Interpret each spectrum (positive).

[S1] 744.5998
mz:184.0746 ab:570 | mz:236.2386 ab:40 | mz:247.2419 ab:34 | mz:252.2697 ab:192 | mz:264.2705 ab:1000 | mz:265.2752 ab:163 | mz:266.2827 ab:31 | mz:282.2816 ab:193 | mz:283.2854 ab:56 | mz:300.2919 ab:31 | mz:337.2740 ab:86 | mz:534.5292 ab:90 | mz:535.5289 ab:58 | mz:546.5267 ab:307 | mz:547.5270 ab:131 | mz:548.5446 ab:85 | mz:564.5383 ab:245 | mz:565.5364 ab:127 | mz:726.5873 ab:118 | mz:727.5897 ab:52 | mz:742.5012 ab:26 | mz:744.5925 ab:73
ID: Precursor loses H2O to 726.5873, C6H12O6 to 564.5383. No formula scored well. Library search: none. Eluted at 10.8 min.

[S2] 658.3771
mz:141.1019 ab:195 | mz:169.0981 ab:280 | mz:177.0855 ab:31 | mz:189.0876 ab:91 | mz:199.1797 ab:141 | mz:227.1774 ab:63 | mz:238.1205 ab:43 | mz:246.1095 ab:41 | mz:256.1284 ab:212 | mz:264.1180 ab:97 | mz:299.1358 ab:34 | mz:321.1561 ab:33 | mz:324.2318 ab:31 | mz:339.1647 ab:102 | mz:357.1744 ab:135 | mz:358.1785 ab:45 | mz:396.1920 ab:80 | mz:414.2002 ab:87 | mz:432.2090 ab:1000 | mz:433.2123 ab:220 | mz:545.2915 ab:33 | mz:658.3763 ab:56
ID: C29H52N7O10+; most likely C29H51N7O10 as [M+H]+. No structure assigned. Class: Polypeptides. Eluted at 2.9 min.
Peak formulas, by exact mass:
- 141.1019 = C7H13N2O+
- 169.0981 = C8H13N2O2+
- 339.1647 = C14H27O9+
- 432.2090 = C17H30N5O8+
- 658.3763 = C29H52N7O10+ (precursor)

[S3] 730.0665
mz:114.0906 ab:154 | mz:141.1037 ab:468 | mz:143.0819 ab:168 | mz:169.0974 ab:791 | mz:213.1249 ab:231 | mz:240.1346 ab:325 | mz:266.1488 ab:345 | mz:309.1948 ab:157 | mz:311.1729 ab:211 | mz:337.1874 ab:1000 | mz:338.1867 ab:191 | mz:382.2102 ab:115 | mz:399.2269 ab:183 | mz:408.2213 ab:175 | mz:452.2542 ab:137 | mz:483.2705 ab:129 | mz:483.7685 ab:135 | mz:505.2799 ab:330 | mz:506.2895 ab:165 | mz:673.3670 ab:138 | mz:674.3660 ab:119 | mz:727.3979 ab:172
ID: By mass alone: 169.0974 C8H13N2O2+, 143.0819 C6H11N2O2+. No formula scored well. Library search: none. Eluted at 3.3 min.

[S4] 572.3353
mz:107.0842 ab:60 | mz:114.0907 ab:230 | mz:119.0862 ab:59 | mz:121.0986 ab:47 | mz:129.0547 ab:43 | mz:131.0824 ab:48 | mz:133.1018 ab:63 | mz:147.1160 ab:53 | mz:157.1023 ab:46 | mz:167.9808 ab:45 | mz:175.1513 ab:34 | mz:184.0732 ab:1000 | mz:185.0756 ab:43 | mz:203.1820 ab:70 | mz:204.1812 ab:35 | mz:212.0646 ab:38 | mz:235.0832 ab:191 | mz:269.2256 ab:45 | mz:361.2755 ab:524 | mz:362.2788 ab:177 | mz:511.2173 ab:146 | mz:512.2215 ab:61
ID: Tentative composition C29H51NO8P+. Eluted at 6.9 min.
Peak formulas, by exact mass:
- 114.0907 = C6H12NO+
- 119.0862 = C9H11+
- 129.0547 = C6H9O3+
- 133.1018 = C10H13+
- 147.1160 = C11H15+
- 157.1023 = C12H13+
- 235.0832 = C12H13NO4+•
- 269.2256 = C20H29+
- 361.2755 = C23H37O3+

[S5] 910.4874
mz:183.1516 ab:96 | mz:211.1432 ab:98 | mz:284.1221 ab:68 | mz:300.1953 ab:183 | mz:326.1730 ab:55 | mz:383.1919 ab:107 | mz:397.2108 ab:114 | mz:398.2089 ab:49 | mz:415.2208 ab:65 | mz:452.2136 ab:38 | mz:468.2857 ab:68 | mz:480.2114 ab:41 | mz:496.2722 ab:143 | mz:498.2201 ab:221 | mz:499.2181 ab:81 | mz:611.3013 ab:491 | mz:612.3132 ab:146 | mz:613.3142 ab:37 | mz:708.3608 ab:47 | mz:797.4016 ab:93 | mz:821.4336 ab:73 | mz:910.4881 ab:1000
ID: Tentative composition C41H68N9O14+. Eluted at 4.0 min.
Peak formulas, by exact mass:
- 211.1432 = C9H17N5O+•
- 300.1953 = C19H26NO2+
- 797.4016 = C35H57N8O13+
- 821.4336 = C39H61N6O13+
- 910.4881 = C41H68N9O14+ (precursor)

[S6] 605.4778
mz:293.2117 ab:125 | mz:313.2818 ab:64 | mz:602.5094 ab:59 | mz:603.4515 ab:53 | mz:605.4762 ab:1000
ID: Tentative composition C37H65O6+. Eluted at 11.0 min.

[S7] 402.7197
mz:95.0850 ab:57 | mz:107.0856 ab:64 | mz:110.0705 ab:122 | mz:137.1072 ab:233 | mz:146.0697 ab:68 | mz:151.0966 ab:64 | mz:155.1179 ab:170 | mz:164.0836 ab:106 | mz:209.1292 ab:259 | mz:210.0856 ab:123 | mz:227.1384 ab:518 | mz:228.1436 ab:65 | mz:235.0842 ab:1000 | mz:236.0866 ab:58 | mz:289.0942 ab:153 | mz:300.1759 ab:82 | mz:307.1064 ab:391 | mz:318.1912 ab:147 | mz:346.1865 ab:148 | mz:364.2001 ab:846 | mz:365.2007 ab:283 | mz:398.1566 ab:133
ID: By mass alone: 137.1072 C8H13N2+, 107.0856 C8H11+, 95.0850 C7H11+. No formula scored well. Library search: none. Eluted at 6.5 min.

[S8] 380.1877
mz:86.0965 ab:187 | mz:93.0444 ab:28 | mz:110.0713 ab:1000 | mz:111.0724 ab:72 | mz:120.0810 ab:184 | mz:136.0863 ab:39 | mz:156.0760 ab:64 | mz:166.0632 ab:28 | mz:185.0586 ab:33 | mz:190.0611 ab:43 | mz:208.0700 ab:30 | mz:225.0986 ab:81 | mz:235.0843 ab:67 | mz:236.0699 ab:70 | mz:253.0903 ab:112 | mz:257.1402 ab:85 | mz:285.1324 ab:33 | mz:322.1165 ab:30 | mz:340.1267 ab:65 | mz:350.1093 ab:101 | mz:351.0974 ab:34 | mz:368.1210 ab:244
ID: By mass alone: 120.0810 C8H10N+, 110.0713 C5H8N3+, 86.0965 C5H12N+. No formula scored well. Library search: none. Eluted at 3.8 min.

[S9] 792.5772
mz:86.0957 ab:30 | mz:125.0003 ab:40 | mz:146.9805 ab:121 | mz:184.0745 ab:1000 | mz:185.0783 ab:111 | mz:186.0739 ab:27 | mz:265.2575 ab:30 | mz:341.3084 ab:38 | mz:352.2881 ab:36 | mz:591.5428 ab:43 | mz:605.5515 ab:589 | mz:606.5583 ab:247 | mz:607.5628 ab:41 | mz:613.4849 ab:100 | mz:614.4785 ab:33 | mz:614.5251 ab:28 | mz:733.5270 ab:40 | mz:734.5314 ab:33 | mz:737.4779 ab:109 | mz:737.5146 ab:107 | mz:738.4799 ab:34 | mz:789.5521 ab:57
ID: Tentative composition C42H83NO10P+. The call may need more than this one scan. Eluted at 9.4 min.
Peak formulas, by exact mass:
- 146.9805 = C3HNO6+•
- 605.5515 = C39H73O4+
- 606.5583 = C35H77NO4P+
- 613.4849 = C39H65O5+

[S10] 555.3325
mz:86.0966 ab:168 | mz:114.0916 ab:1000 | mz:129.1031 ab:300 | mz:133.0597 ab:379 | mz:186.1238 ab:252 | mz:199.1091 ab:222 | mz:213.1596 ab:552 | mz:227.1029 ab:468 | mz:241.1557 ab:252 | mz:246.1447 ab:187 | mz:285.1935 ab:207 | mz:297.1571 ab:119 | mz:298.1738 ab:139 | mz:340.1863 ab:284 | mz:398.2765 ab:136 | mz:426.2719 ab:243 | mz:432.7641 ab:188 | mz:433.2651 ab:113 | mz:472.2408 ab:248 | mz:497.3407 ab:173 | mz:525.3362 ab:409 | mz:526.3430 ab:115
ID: By mass alone: 129.1031 C6H13N2O+, 114.0916 C6H12NO+, 86.0966 C5H12N+. No formula scored well. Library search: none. Eluted at 3.9 min.

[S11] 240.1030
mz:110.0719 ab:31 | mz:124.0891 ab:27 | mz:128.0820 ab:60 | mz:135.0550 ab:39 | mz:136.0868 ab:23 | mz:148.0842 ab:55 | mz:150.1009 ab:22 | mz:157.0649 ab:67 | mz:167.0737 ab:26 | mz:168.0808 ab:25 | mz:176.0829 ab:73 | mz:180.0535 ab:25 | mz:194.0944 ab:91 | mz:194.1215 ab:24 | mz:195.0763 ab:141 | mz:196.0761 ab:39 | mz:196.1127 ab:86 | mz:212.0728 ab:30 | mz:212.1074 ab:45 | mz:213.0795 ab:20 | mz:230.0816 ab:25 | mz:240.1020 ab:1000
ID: Composition C15H14NO2+; not identified further. This scan alone may not settle the call. Eluted at 0.5 min.

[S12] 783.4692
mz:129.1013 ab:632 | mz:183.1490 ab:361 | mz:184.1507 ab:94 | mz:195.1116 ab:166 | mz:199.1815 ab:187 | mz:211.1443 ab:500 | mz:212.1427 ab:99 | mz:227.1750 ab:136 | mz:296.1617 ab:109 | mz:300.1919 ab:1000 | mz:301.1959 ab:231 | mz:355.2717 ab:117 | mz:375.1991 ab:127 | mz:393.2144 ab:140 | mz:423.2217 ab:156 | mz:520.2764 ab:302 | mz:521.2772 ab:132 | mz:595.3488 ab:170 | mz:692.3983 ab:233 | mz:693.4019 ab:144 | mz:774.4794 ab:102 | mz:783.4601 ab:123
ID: No formula scored well. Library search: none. Eluted at 4.0 min.

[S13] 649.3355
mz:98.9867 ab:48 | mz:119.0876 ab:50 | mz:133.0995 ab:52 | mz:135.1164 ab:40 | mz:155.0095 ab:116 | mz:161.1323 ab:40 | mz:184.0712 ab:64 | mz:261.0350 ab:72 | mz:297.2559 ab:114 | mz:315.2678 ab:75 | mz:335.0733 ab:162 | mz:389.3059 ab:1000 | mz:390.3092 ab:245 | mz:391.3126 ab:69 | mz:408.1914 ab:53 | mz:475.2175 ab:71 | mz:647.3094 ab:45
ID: A weak lead: LPI 22:4, C31H53O12P, [M+H]+. Eluted at 7.0 min.
Peak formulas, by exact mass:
- 161.1323 = C12H17+
- 315.2678 = C22H35O+
- 335.0733 = C9H20O11P+
- 389.3059 = C25H41O3+

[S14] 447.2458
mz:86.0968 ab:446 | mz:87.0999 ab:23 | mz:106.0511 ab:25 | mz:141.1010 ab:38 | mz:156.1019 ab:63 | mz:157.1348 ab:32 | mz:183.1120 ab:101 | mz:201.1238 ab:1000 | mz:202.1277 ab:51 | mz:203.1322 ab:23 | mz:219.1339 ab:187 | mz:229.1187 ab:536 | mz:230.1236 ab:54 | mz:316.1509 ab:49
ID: Tentatively Asp-Leu-Leu-Ser, CC(C)CC(NC(=O)C(N)CC(=O)O)C(=O)NC(CC(C)C)C(=O)NC(CO)C(=O)O or a related isomer (C19H34N4O8, [M+H]+). Class: Polypeptides. Eluted at 3.0 min.
Peak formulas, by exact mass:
- 86.0968 = C5H12N+
- 156.1019 = C8H14NO2+
- 183.1120 = C9H15N2O2+
- 201.1238 = C9H17N2O3+
- 219.1339 = C9H19N2O4+
- 229.1187 = C10H17N2O4+
- 316.1509 = C13H22N3O6+

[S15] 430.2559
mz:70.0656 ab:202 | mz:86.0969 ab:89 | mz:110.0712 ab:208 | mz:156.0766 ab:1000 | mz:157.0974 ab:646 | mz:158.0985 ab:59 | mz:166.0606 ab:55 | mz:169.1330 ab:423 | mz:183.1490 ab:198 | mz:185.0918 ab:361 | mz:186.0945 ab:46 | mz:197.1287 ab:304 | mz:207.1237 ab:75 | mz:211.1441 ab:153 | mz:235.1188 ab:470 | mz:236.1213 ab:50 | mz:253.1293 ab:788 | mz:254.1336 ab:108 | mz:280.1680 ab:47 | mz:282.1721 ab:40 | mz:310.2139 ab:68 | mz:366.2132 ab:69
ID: Tentative composition C20H36N3O7+. This scan alone may not settle the call. Eluted at 3.8 min.
Peak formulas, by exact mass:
- 70.0656 = C4H8N+
- 86.0969 = C5H12N+
- 110.0712 = C5H8N3+
- 156.0766 = C6H10N3O2+
- 157.0974 = C7H13N2O2+
- 166.0606 = C7H8N3O2+
- 169.1330 = C9H17N2O+
- 183.1490 = C10H19N2O+
- 185.0918 = C8H13N2O3+
- 197.1287 = C10H17N2O2+
- 207.1237 = C9H19O5+
- 211.1441 = C11H19N2O2+
- 235.1188 = C10H19O6+
- 253.1293 = C10H21O7+
- 310.2139 = C16H28N3O3+
Candidates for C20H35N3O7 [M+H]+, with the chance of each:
- CCCCCCCC(=O)NC(COC1OC(CO)C(O)C(O)C1O)Cc1cnc[nH]1 (in silico) (0.14)
- other (0.86)

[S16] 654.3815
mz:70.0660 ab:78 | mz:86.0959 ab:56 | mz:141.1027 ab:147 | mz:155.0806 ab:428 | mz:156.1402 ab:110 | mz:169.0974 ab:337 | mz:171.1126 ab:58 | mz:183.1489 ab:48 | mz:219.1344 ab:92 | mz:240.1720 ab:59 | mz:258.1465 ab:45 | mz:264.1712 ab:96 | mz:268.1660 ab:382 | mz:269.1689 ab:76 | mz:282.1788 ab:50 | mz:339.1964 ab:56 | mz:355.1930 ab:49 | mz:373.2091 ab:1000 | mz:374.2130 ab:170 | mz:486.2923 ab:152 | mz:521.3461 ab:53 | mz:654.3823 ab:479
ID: By mass alone: 169.0974 C8H13N2O2+, 141.1027 C7H13N2O+, 86.0959 C5H12N+, 70.0660 C4H8N+. No formula scored well. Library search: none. Eluted at 3.8 min.

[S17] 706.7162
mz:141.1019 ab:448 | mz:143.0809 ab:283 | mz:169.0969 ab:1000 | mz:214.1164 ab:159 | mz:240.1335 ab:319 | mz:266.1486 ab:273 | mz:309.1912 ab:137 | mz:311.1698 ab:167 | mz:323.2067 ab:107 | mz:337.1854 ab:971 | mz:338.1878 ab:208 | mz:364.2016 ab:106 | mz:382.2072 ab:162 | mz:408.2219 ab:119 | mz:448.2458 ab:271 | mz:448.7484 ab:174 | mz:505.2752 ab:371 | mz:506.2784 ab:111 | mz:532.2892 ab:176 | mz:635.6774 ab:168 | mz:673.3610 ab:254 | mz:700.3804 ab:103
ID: By mass alone: 143.0809 C6H11N2O2+. No formula scored well. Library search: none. Eluted at 3.3 min.

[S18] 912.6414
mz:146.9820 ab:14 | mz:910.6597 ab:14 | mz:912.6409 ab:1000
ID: Composition C48H91NNaO13+; not identified further. Another ion of the same compound would help confirm this. Eluted at 10.7 min.

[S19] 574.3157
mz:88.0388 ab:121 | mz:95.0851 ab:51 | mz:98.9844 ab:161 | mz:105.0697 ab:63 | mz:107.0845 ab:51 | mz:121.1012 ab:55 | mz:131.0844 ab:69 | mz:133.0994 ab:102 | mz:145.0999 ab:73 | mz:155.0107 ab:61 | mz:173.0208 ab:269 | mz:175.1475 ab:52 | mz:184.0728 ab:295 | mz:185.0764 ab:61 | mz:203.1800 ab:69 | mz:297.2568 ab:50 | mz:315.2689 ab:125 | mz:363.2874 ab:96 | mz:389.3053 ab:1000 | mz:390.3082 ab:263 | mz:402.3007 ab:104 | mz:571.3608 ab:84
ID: A weak lead: LPS 22:4, C28H48NO9P, [M+H]+. Eluted at 7.1 min.
Peak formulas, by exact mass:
- 88.0388 = C3H6NO2+
- 95.0851 = C7H11+
- 98.9844 = H4O4P+
- 105.0697 = C8H9+
- 121.1012 = C9H13+
- 155.0107 = C3H8O5P+
- 173.0208 = C3H10O6P+
- 175.1475 = C13H19+
- 203.1800 = C15H23+
- 297.2568 = C22H33+
- 315.2689 = C22H35O+
- 389.3053 = C25H41O3+
- 402.3007 = C25H40NO3+

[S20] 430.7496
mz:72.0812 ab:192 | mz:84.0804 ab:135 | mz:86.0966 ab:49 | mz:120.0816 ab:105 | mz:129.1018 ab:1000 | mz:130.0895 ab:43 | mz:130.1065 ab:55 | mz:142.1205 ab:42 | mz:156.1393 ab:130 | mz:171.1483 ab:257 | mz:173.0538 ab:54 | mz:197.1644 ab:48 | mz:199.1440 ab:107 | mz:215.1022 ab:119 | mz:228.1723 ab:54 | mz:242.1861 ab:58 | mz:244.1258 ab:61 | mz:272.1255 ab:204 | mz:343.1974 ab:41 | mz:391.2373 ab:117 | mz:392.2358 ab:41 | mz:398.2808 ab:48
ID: By mass alone: 156.1393 C9H18NO+, 120.0816 C8H10N+, 84.0804 C5H10N+, 72.0812 C4H10N+. No formula scored well. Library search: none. Eluted at 3.8 min.

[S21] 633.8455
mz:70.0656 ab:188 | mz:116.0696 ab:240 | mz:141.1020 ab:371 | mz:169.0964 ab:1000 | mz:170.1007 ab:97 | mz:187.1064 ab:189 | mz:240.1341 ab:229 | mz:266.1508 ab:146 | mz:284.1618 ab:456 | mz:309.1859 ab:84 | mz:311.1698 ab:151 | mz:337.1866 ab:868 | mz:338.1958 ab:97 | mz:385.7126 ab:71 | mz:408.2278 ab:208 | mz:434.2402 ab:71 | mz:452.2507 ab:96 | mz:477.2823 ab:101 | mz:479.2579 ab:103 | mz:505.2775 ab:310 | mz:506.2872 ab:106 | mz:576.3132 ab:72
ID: By mass alone: 70.0656 C4H8N+. No formula scored well. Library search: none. Eluted at 3.5 min.

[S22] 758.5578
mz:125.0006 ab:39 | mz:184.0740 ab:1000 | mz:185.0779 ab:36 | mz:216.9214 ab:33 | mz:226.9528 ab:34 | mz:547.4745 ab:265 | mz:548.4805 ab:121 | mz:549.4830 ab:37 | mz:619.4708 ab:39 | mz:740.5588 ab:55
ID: Candidate ion formulas, none certain: C43H77NNaO8+ (81% of fragment height). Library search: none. Eluted at 10.6 min.

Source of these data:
Source given for the study: food metagenome
Acquired on: maXis
Material: food and beverage
Method: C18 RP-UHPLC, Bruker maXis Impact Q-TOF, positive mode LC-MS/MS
Extract: ethanol
Project: Global Foodomics dataset 3500
